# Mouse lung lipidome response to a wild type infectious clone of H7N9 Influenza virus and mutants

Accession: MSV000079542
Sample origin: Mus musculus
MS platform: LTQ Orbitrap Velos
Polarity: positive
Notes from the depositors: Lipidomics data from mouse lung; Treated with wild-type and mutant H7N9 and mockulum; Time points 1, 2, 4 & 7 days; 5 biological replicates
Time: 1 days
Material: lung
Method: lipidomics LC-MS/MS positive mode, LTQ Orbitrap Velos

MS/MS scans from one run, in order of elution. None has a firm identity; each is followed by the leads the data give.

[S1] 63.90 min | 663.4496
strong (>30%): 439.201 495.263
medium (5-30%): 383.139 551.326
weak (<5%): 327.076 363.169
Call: Likely Tris(2,4-di-tert-butylphenyl)phosphate, CC(C)(C)c1ccc(OP(=O)(Oc2ccc(C(C)(C)C)cc2C(C)(C)C)Oc2ccc(C(C)(C)C)cc2C(C)(C)C)c(C(C)(C)C)c1 or a close isomer (C42H63O4P, [M+H]+). (p = 0.83).
Chance of each structure for C42H63O4P [M+H]+: Tris(2,4-di-tert-butylphenyl)phosphate, CC(C)(C)c1ccc(OP(=O)(Oc2ccc(C(C)(C)C)cc2C(C)(C)C)Oc2ccc(C(C)(C)C)cc2C(C)(C)C)c(C(C)(C)C)c1 (0.43); tris(3,5-ditert-butylphenyl) phosphate, CC(C)(C)c1cc(OP(=O)(Oc2cc(C(C)(C)C)cc(C(C)(C)C)c2)Oc2cc(C(C)(C)C)cc(C(C)(C)C)c2)cc(C(C)(C)C)c1 (0.03); something else (0.54)
Fragment ions: m/z 383.139 C22H24O4P+; m/z 439.201 C26H32O4P+; m/z 495.263 C30H40O4P+; m/z 551.326 C34H48O4P+

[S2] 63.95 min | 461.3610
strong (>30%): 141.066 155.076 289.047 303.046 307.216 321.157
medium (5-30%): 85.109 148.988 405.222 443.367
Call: Composition C29H49O4+; not identified further. This scan alone may not settle the call. Much of the strong signal is not assigned to this ion.

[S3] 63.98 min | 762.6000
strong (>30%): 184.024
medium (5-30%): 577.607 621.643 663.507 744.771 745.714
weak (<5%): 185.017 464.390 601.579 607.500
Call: Tentatively the lipid PC 34:0 (C42H84NO8P, [M+H]+). This scan alone may not settle the call. (p = 0.54).
Fragment ions: m/z 184.024 C7H6NO5+; m/z 663.507 C40H72O5P+ loss of C2H13NO3

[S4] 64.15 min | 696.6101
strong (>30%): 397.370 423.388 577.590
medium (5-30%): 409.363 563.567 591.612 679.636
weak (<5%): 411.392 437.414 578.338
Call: Composition C42H82NO6+; not identified further. This scan alone may not settle the call.

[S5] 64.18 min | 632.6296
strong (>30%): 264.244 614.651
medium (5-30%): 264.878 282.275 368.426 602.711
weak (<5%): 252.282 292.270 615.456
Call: Composition C42H82NO2+; not identified further. This scan alone may not settle the call. Much of the strong signal is not assigned to this ion.

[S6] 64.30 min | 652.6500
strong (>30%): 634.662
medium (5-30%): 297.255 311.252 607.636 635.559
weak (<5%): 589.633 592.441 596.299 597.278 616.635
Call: Reads as inorganic or metal-containing ion. (p = 0.80)

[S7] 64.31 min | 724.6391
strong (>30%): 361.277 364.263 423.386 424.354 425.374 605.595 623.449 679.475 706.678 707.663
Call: Best ion formula, uncertain: C44H86NO6+. This scan alone may not settle the call.

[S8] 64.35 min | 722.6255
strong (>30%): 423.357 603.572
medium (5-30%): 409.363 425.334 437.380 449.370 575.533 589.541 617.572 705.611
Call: Composition C44H84NO6+; not identified further. This scan alone may not settle the call.

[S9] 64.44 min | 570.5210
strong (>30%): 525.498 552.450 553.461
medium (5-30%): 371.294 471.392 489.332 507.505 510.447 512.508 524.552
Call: Best ion formula, uncertain: C38H68NO2+. This scan alone may not settle the call. Much of the strong signal is not assigned to this ion.

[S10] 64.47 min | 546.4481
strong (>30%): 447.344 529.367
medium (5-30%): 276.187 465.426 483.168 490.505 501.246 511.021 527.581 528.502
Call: Best ion formula, uncertain: C34H60NO4+. (p = 0.78).
Fragment ions: m/z 447.344 C28H47O4+ loss of C6H13N

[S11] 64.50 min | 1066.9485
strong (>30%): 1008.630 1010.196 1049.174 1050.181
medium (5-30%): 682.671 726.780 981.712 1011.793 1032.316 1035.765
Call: Composition C72H124NO4+; not identified further. This ion alone may not settle the call.

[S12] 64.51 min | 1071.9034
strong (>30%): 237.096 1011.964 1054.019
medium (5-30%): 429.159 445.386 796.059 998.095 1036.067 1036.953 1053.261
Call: Composition C72H120NaO4+; not identified further. This ion alone may not settle the call. Much of the strong signal is not assigned to this ion.

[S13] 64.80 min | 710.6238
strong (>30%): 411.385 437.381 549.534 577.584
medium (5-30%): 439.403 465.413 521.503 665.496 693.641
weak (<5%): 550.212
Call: Composition C43H84NO6+; not identified further. This scan alone may not settle the call.

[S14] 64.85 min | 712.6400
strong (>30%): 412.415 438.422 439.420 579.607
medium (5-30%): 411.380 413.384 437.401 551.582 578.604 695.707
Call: Best ion formula, uncertain: C43H86NO6+.

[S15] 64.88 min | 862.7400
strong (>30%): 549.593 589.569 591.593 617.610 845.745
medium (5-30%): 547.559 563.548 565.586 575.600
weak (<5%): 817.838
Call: Best ion formula, uncertain: C53H100NO7+. This scan alone may not settle the call. (p = 0.78).
Fragment ions: m/z 549.593 C38H77O+; m/z 845.745 C53H99NO6+•

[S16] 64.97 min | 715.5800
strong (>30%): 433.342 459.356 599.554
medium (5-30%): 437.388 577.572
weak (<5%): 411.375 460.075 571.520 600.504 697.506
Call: Composition C43H80NaO6+; not identified further. This scan alone may not settle the call.

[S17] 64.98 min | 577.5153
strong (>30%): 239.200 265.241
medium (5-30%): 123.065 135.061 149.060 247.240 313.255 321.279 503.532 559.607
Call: Best ion formula, uncertain: C37H69O4+.

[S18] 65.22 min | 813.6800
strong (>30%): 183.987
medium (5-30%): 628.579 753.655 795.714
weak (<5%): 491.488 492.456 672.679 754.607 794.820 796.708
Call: Best ion formula, uncertain: C47H94N2O6P+.

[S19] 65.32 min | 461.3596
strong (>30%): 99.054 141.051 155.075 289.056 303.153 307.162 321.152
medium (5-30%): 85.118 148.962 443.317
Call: Composition C29H49O4+; not identified further. This scan alone may not settle the call. Much of the strong signal is not assigned to this ion.

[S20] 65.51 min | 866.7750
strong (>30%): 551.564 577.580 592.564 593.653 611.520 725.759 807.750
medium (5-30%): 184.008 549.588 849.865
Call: Best ion formula, uncertain: C53H104NO7+. This ion alone may not settle the call.

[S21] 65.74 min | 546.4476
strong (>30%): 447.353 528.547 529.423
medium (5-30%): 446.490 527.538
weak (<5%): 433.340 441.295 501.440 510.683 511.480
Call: Best ion formula, uncertain: C34H60NO4+. This scan alone may not settle the call.

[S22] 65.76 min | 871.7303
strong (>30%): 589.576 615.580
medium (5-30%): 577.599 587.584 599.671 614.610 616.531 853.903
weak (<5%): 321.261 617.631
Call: Best ion formula, uncertain: C53H100NaO7+. This scan alone may not settle the call.

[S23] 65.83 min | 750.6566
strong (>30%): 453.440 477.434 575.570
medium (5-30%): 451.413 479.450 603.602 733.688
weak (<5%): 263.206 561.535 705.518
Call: Composition C46H88NO6+; not identified further. This scan alone may not settle the call.

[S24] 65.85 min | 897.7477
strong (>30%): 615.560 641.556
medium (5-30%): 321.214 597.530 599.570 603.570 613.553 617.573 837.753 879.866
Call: Best ion formula, uncertain: C55H102NaO7+. This scan alone may not settle the call.

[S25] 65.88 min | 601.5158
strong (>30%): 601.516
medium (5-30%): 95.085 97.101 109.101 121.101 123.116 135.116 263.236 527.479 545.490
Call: C39H69O4+; most likely C39H70O5 as [M+H-H2O]+. No structure assigned. (p = 0.85).
Fragment ions: m/z 95.085 C7H11+; m/z 97.101 C7H13+; m/z 109.101 C8H13+; m/z 121.101 C9H13+; m/z 123.116 C9H15+; m/z 135.116 C10H15+; m/z 263.236 C18H31O+; m/z 527.479 C36H63O2+ loss of C3H6O2; m/z 545.490 C36H65O3+ loss of C3H4O; m/z 601.516 precursor

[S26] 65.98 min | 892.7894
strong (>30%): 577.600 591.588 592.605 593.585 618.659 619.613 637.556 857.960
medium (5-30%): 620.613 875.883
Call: Best ion formula, uncertain: C55H106NO7+. This ion alone may not settle the call.

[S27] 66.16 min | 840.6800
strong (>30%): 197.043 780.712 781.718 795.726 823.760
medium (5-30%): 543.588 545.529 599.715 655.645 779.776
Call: Best ion formula, uncertain: C49H95NO7P+.

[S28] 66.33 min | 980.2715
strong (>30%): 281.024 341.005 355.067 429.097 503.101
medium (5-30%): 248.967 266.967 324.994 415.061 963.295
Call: Reads as siloxane background ion. This scan alone may not settle the call. (p = 0.93)

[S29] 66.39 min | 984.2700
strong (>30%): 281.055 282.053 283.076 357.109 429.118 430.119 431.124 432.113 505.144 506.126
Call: Reads as siloxane background ion. This scan alone may not settle the call. (p = 0.93)

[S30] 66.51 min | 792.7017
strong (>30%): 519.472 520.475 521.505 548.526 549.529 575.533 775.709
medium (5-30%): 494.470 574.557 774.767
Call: Best ion formula, uncertain: C49H94NO6+.
